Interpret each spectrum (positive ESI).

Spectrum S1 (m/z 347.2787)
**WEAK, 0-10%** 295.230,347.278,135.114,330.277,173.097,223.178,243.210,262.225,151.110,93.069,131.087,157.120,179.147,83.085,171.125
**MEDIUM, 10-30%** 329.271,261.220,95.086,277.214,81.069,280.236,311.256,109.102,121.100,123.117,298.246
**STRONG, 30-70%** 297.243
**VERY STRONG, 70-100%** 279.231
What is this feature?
Best ion formula, uncertain: C19H39O5+. A better scan would help confirm this. tR 326 s.
Fragment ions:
  m/z 81.069 C6H9+
  m/z 83.085 C6H11+
  m/z 95.086 C7H11+
  m/z 109.102 C8H13+
  m/z 123.117 C9H15+
  m/z 243.210 C18H27+
  m/z 279.231 C18H31O2+ (loss of CH8O3)
  m/z 297.243 C18H33O3+ (loss of CH6O2)
  m/z 347.278 C19H39O5+ (precursor)
Possible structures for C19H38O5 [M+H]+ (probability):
  methyl 9,10,18-trihydroxyoctadecanoate, COC(=O)CCCCCCCC(O)C(O)CCCCCCCCO: 14%
  methyl 9,10,12-trihydroxyoctadecanoate, CCCCCCC(O)CC(O)C(O)CCCCCCCC(=O)OC: 8%
  methyl 11,12,13-trihydroxyoctadecanoate, CCCCCC(O)C(O)C(O)CCCCCCCCCC(=O)OC: 4%
  methyl 9,10,13-trihydroxyoctadecanoate, CCCCCC(O)CCC(O)C(O)CCCCCCCC(=O)OC: 3%
  methyl 9,10,11-trihydroxyoctadecanoate, CCCCCCCC(O)C(O)C(O)CCCCCCCC(=O)OC: 3%
  none of these: 68%

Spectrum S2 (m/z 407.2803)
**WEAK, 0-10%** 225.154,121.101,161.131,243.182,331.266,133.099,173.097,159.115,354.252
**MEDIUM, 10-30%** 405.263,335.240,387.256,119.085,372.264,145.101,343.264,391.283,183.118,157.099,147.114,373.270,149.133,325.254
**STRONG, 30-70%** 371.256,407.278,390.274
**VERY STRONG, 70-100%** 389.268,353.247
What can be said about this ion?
Ion C24H39O5+, likely [M+H]+ of C24H38O5; structure open. tR 310 s.
Fragment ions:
  m/z 119.085 C9H11+
  m/z 121.101 C9H13+
  m/z 145.101 C11H13+
  m/z 149.133 C11H17+
  m/z 343.264 C23H35O2+ (loss of CH2O2 + H2O)
  m/z 353.247 C24H33O2+ (loss of 3 H2O)
  m/z 389.268 C24H37O4+ (loss of H2O)
  m/z 407.278 C24H39O5+ (precursor)

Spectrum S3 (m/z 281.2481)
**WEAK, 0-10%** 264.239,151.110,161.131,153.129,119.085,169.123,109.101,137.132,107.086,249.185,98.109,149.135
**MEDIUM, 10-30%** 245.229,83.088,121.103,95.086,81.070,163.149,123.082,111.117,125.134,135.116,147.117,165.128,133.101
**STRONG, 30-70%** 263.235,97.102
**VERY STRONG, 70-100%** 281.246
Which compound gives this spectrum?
The ion is C18H33O2+. A better scan would help confirm this. tR 335 s.

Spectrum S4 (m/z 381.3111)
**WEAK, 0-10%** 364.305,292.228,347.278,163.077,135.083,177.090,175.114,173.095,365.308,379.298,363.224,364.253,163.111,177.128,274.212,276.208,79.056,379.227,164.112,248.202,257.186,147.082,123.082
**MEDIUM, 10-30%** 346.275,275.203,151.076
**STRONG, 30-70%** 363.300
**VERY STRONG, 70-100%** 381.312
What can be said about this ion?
Best ion formula, uncertain: C22H41N2O3+. tR 309 s.
Fragment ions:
  m/z 151.076 C9H11O2+
  m/z 163.111 C11H15O+
  m/z 177.090 C11H13O2+
  m/z 177.128 C12H17O+
  m/z 292.228 C18H30NO2+ (loss of C4H11NO)
  m/z 346.275 C22H36NO2+ (loss of H2O + NH3)
  m/z 363.300 C22H39N2O2+ (loss of H2O)
  m/z 381.312 C22H41N2O3+ (precursor)

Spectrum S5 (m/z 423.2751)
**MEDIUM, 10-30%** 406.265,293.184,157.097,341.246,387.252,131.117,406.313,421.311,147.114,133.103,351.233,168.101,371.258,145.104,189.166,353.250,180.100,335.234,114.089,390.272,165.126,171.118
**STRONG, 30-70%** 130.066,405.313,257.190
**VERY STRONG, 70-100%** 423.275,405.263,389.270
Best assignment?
The ion is C24H39O6+. A better scan would help confirm this. tR 310 s.

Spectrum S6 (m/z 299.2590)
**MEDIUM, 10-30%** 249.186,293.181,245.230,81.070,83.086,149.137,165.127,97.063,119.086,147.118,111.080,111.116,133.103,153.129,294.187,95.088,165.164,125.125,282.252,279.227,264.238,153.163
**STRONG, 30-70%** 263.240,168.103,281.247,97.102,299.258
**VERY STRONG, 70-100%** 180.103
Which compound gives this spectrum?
Best ion formula, uncertain: C18H35O3+. Some main peaks are unassigned, so the spectrum may be mixed. tR 334 s.

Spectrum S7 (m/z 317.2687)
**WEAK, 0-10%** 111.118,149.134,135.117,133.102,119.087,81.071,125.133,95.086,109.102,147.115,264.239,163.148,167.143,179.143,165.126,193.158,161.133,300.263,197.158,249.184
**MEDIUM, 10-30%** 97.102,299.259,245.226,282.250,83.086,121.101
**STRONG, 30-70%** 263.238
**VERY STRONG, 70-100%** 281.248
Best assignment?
Tentatively 10,12-dihydroxyoctadecanoic acid, CCCCCCC(O)CC(O)CCCCCCCCC(=O)O or a related isomer (C18H36O4, [M+H]+). Likely class: Fatty Acyls. tR 335 s.
Fragment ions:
  m/z 81.071 C6H9+
  m/z 83.086 C6H11+
  m/z 95.086 C7H11+
  m/z 97.102 C7H13+
  m/z 109.102 C8H13+
  m/z 111.118 C8H15+
  m/z 121.101 C9H13+
  m/z 125.133 C9H17+
  m/z 133.102 C10H13+
  m/z 135.117 C10H15+
  m/z 161.133 C12H17+
  m/z 163.148 C12H19+
  m/z 167.143 C11H19O+
  m/z 245.226 C18H29+ (loss of H8O4)
  m/z 263.238 C18H31O+ (loss of 3 H2O)
  m/z 281.248 C18H33O2+ (loss of 2 H2O)
  m/z 299.259 C18H35O3+ (loss of H2O)
Possible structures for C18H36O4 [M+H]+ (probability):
  9,10-Dihydroxystearic acid, CCCCCCCCC(O)C(O)CCCCCCCC(=O)O: 11%
  10,13-dihydroxyoctadecanoic acid, CCCCCC(O)CCC(O)CCCCCCCCC(=O)O: 8%
  8,11-dihydroxyoctadecanoic acid, CCCCCCCC(O)CCC(O)CCCCCCC(=O)O: 6%
  10,12-dihydroxyoctadecanoic acid, CCCCCCC(O)CC(O)CCCCCCCCC(=O)O: 6%
  9,12-dihydroxy stearic acid, CCCCCCC(O)CCC(O)CCCCCCCC(=O)O: 5%
  none of these: 64%

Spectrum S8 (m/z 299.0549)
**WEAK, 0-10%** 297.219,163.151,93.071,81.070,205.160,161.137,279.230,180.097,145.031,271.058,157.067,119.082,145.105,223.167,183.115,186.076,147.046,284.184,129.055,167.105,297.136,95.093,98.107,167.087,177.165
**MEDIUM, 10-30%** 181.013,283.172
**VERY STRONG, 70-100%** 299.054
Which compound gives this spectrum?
Best ion formula, uncertain: C16H11O6+. tR 308 s.

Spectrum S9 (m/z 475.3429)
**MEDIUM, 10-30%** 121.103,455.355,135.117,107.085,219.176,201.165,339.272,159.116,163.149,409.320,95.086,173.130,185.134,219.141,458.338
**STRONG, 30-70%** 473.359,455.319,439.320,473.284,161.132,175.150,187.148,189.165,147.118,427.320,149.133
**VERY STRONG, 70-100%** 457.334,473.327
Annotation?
Best ion formula, uncertain: C29H47O5+. A better scan would help confirm this. tR 328 s.

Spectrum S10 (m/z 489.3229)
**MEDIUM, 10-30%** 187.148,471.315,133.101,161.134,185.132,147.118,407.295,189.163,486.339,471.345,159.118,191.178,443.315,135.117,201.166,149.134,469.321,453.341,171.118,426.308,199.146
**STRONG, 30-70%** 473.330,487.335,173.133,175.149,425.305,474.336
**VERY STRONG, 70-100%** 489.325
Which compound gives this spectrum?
By mass alone: 173.133 C13H17+, 135.117 C10H15+, 133.101 C10H13+. tR 314 s.

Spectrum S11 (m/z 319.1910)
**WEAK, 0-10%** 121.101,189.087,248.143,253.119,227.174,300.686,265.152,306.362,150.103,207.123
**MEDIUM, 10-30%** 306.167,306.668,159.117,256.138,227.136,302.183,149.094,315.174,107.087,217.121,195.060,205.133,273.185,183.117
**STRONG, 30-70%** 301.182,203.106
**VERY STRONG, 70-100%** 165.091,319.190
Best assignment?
Best ion formula, uncertain: C19H27O4+. tR 313 s.

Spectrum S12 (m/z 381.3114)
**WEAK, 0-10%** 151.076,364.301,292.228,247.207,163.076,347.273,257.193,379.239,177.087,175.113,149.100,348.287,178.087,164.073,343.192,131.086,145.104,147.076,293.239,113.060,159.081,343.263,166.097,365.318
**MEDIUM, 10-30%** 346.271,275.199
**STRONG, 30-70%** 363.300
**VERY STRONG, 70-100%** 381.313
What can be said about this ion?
Ion C22H41N2O3+, likely [M+H]+ of C22H40N2O3; structure open. A better scan would help confirm this. tR 311 s.
Fragment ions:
  m/z 151.076 C9H11O2+
  m/z 163.076 C10H11O2+
  m/z 175.113 C12H15O+
  m/z 178.087 C10H12NO2+
  m/z 292.228 C18H30NO2+ (loss of C4H11NO)
  m/z 363.300 C22H39N2O2+ (loss of H2O)
  m/z 381.313 C22H41N2O3+ (precursor)

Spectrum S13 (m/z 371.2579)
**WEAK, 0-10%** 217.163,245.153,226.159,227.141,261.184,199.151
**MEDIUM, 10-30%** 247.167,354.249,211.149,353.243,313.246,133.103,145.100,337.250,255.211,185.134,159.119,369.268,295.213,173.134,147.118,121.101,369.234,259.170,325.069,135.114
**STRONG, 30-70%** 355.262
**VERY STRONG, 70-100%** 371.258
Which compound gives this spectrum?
The ion is C24H35O3+. May be an in-source fragment. tR 315 s.

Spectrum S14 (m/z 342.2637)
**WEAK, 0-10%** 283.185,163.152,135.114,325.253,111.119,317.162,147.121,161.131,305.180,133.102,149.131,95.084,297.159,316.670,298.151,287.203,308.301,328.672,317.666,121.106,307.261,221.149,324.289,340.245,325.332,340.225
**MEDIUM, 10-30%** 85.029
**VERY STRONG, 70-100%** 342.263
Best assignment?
Best ion formula, uncertain: C19H36NO4+. tR 322 s.

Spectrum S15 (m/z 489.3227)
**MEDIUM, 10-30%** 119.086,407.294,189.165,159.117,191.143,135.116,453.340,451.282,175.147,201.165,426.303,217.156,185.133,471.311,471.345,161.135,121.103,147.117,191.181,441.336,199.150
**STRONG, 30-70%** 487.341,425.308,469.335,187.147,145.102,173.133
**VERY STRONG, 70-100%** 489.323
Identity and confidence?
Mass differences fit H2O to 471.311, CH2O2 + H2O to 425.308. By mass alone: 173.133 C13H17+, 159.117 C12H15+, 147.117 C11H15+. tR 311 s.

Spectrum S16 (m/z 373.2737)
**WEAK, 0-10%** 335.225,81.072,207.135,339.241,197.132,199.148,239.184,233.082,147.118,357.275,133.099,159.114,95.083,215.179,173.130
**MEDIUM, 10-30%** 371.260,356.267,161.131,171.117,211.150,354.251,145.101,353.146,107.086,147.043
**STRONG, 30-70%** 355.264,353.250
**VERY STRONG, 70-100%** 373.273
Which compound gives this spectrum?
The ion is C24H37O3+. tR 308 s.

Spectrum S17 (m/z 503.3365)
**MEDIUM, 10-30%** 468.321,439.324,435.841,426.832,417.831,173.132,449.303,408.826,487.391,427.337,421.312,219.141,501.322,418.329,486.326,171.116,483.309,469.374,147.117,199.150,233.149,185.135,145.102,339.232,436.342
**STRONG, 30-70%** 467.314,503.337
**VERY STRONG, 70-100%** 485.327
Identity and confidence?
The ion is C30H47O6+. tR 330 s.

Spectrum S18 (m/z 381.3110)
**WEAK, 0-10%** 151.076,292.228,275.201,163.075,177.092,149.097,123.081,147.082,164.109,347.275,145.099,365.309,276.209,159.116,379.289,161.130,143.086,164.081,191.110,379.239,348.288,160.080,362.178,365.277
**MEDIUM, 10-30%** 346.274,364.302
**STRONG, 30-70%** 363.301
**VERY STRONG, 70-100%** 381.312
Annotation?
Best ion formula, uncertain: C22H41N2O3+. tR 312 s.
Fragment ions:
  m/z 123.081 C8H11O+
  m/z 143.086 C11H11+
  m/z 149.097 C10H13O+
  m/z 151.076 C9H11O2+
  m/z 159.116 C12H15+
  m/z 163.075 C10H11O2+
  m/z 292.228 C18H30NO2+ (loss of C4H11NO)
  m/z 346.274 C22H36NO2+ (loss of H2O + NH3)
  m/z 363.301 C22H39N2O2+ (loss of H2O)
  m/z 381.312 C22H41N2O3+ (precursor)

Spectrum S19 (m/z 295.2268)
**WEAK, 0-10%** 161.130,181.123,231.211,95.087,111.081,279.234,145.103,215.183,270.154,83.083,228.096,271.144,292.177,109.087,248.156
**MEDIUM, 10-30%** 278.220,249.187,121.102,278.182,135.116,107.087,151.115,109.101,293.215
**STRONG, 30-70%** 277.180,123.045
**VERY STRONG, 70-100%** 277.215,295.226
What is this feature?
The ion is C18H31O3+. tR 324 s.

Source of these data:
Species: Mus musculus
Mass spectrometer: Bruker impact HD (Q-TOF)
Preparation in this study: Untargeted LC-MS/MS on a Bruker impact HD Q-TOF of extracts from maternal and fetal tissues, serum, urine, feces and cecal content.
Time: embryonic day 17.5
Material: cecum
Data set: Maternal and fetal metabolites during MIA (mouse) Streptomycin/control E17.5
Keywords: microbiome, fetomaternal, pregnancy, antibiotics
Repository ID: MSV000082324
